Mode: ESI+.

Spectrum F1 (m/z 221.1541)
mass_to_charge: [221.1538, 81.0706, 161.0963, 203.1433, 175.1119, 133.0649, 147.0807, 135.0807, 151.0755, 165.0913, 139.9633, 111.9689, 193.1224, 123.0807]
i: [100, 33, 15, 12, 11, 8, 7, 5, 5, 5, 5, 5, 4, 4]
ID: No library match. No confident formula. Small ions: 165.0913 C10H13O2+, 135.0807 C9H11O+, 123.0807 C8H11O+. Eluted at 2772 s.

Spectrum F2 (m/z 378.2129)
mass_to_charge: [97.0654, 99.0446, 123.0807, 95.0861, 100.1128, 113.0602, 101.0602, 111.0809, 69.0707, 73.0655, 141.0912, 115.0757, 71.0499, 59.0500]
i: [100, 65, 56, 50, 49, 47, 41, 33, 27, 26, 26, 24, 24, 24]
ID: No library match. No confident formula. Small ions: 141.0912 C8H13O2+, 123.0807 C8H11O+, 115.0757 C6H11O2+, 113.0602 C6H9O2+, 111.0809 C7H11O+, 101.0602 C5H9O2+, 100.1128 C6H14N+, 99.0446 C5H7O2+, 97.0654 C6H9O+, 95.0861 C7H11+. Eluted at 2785 s.

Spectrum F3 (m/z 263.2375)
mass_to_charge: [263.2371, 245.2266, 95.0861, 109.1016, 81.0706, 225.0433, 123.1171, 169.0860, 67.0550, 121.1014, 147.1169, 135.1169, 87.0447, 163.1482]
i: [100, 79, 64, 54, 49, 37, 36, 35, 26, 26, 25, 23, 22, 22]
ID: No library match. No confident formula. Small ions: 163.1482 C12H19+, 147.1169 C11H15+, 135.1169 C10H15+, 123.1171 C9H15+, 121.1014 C9H13+, 109.1016 C8H13+, 95.0861 C7H11+. Eluted at 2778 s.

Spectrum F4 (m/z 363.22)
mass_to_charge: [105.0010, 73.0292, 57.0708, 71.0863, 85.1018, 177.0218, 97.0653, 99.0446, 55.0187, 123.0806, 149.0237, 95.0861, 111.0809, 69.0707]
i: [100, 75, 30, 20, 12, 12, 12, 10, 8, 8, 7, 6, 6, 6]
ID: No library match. No confident formula. Small ions: 123.0806 C8H11O+, 111.0809 C7H11O+, 99.0446 C5H7O2+, 97.0653 C6H9O+, 95.0861 C7H11+. Eluted at 2791 s.

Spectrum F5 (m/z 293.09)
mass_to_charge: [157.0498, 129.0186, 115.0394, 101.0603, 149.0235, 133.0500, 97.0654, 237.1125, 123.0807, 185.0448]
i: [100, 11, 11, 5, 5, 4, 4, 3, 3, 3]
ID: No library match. No confident formula. Small ions: 157.0498 C7H9O4+, 129.0186 C5H5O4+, 115.0394 C5H7O3+. Eluted at 2794 s.

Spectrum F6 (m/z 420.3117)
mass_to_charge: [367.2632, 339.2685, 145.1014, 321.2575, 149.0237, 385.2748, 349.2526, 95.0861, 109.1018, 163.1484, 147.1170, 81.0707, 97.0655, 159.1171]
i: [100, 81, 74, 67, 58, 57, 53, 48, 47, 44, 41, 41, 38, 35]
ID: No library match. No confident formula. Small ions: 163.1484 C12H19+, 159.1171 C12H15+, 147.1170 C11H15+, 145.1014 C11H13+, 109.1018 C8H13+, 97.0655 C6H9O+, 95.0861 C7H11+. Eluted at 2771 s.

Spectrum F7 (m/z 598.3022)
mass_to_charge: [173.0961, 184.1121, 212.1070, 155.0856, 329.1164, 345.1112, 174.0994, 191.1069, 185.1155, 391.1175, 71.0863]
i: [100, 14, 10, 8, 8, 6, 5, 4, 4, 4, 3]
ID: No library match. No confident formula. Small ions: 173.0961 C12H13O+, 155.0856 C12H11+. Eluted at 2784 s.

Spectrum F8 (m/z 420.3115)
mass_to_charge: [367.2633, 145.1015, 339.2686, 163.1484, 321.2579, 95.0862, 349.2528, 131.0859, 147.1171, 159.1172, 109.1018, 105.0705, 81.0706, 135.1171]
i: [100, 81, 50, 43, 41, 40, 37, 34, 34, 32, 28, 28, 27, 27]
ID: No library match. No confident formula. Small ions: 163.1484 C12H19+, 159.1172 C12H15+, 147.1171 C11H15+, 145.1015 C11H13+, 135.1171 C10H15+, 131.0859 C10H11+, 109.1018 C8H13+, 105.0705 C8H9+, 95.0862 C7H11+. Eluted at 2793 s.

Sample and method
Organism or sample type: Aspergillus terreus
MS platform: Q Exactive
Study: FAC-MS A terreus
Keywords: FAC-MS
Repository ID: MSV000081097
